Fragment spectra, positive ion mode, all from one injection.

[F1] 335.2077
175.149 , 100 "C13H19+" | 289.215 , 86 | 299.198 , 72 | 271.207 , 65 | 95.086 , 59 "C7H11+" | 225.165 , 53 | 115.040 , 50 "C5H7O3+" | 139.076 , 49 "C8H11O2+" | 87.044 , 47 "C4H7O2+" | 177.165 , 45 "C13H21+" | 147.117 , 44 "C11H15+" | 109.102 , 43 "C8H13+" | 187.149 , 42 "C14H19+" | 107.082 , 39 | 119.088 , 35 | 253.197 , 32 | 161.133 , 31 "C12H17+" | 99.046 , 30 | 201.165 , 29 "C15H21+" | 159.115 , 28 "C12H15+" | 203.137 , 27 | 81.069 , 26 "C6H9+"
Identity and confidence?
Ion formula probably C16H31O7+. The call may need more than this one scan. Confidence 0.59. tR 8.7 min.

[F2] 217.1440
111.080 , 100 "C7H11O+" | 204.150 , 100 | 189.126 , 99 | 121.099 , 39 | 93.069 , 38 "C7H9+" | 97.066 , 34 "C6H9O+" | 109.101 , 34 "C8H13+" | 163.111 , 32 "C11H15O+ loss of 3 H2O" | 107.086 , 30 "C8H11+" | 105.070 , 26 "C8H9+" | 81.070 , 24 "C6H9+" | 119.084 , 22 "C9H11+ loss of C2H10O4" | 135.118 , 22 "C10H15+ loss of CH6O4" | 147.115 , 22 | 135.081 , 21 "C9H11O+ loss of C2H10O3" | 145.100 , 20 | 121.066 , 18 "C8H9O+ loss of C3H12O3" | 79.054 , 18 "C6H7+" | 161.097 , 18 | 133.102 , 17 | 159.117 , 17 | 91.053 , 15 "C7H7+"
Identity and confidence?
Ion formula probably C11H21O4+. Confidence 0.60. tR 13.8 min.

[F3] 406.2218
317.208 , 100 "C20H29O3+ loss of C2H3NO3" | 299.199 , 70 "C20H27O2+" | 139.078 , 44 | 335.173 , 34 | 187.149 , 30 "C14H19+" | 289.211 , 27 | 203.144 , 24 "C14H19O+" | 281.189 , 21 "C20H25O+" | 307.183 , 20 | 271.213 , 18 | 318.214 , 18 | 245.149 , 17 | 161.132 , 16 "C12H17+" | 205.163 , 16 | 300.204 , 15 | 201.160 , 15 | 121.102 , 14 | 353.197 , 14 "C19H29O6+ loss of C3H3N" | 159.111 , 13 | 253.199 , 13 | 175.111 , 13 "C12H15O+" | 193.080 , 12
Identity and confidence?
Ion formula probably C22H32NO6+. Confidence 0.90. tR 11.8 min.

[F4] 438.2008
70.066 , 100 "C4H8N+" | 274.128 , 34 | 130.087 , 24 "C6H12NO2+" | 238.107 , 14 "C12H16NO4+" | 128.077 , 11 | 256.125 , 9 | 111.125 , 9 | 127.043 , 9 | 133.045 , 9 | 95.089 , 8 | 69.070 , 7 "C5H9+" | 129.128 , 7 "C8H17O+" | 145.044 , 7 | 113.074 , 6 | 110.056 , 6 | 187.060 , 6 "C8H11O5+" | 71.066 , 5 | 232.113 , 5 "C17H14N+" | 95.056 , 5 | 112.082 , 5 | 131.091 , 5 | 337.167 , 5
Which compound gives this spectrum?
Ion formula probably C24H28N3O5+. Confidence 0.51. tR 5.6 min.

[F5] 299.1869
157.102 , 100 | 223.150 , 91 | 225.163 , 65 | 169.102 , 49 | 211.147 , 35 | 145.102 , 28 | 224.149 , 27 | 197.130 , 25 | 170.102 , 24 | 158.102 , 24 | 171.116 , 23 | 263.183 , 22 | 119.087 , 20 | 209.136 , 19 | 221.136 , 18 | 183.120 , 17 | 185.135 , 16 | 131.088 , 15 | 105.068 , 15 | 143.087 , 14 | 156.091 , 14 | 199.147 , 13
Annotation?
Ion formula probably C16H27O5+. This scan alone may not settle the call. tR 10.9 min.

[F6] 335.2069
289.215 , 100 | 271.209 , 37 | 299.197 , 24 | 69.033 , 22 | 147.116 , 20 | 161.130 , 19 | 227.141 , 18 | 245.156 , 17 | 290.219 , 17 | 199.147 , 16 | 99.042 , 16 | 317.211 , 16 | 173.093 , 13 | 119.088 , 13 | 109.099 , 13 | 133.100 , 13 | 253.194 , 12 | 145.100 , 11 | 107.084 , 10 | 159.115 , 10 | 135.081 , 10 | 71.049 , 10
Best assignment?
Ion formula probably C16H31O7+. The call may need more than this one scan. Much of the strong signal is not assigned to this ion. tR 12.4 min.

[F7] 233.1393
95.087 , 100 "C7H11+" | 119.086 , 37 "C9H11+" | 107.087 , 35 "C8H11+" | 123.080 , 30 "C8H11O+" | 67.055 , 26 "C5H7+" | 81.071 , 25 "C6H9+" | 105.072 , 23 | 93.071 , 20 "C7H9+" | 145.101 , 19 | 109.066 , 19 "C7H9O+" | 161.095 , 19 "C11H13O+ loss of H8O4" | 121.100 , 14 | 159.119 , 14 | 192.116 , 13 | 137.098 , 13 "C9H13O+ loss of C2H8O4" | 133.103 , 13 | 91.055 , 11 "C7H7+" | 217.162 , 11 | 199.149 , 10 | 135.081 , 10 "C9H11O+ loss of C2H10O4" | 157.101 , 10 | 161.131 , 10
Best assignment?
Ion formula probably C11H21O5+. Confidence 0.51. tR 10.7 min.

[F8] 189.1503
81.069 , 100 "C6H9+" | 105.069 , 65 "C8H9+ loss of C2H12O3" | 119.088 , 50 | 133.100 , 48 | 91.054 , 30 "C7H7+ loss of C3H14O3" | 79.053 , 29 "C6H7+" | 147.116 , 19 | 93.071 , 19 "C7H9+ loss of C3H12O3" | 145.098 , 19 | 95.086 , 18 "C7H11+ loss of C3H10O3" | 131.087 , 14 | 67.053 , 13 "C5H7+" | 120.092 , 11 | 69.070 , 10 "C5H9+" | 107.083 , 10 | 106.072 , 9 | 77.039 , 8 "C6H5+" | 80.059 , 8 | 146.106 , 8 | 160.124 , 8 | 159.118 , 7 | 117.076 , 7
Annotation?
Likely formula C10H20O3 ([M+H]+, ion C10H21O3+). Confidence 0.78. tR 15.0 min.

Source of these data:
Sample origin: Eremophila spectabilis
Acquired on: micrOTOF-Q II
Setting: eremean
Material: leaf extract
Phylogenetic clade: h12
Data set: Plant tribe Myoporeae: 291 species and subspecies
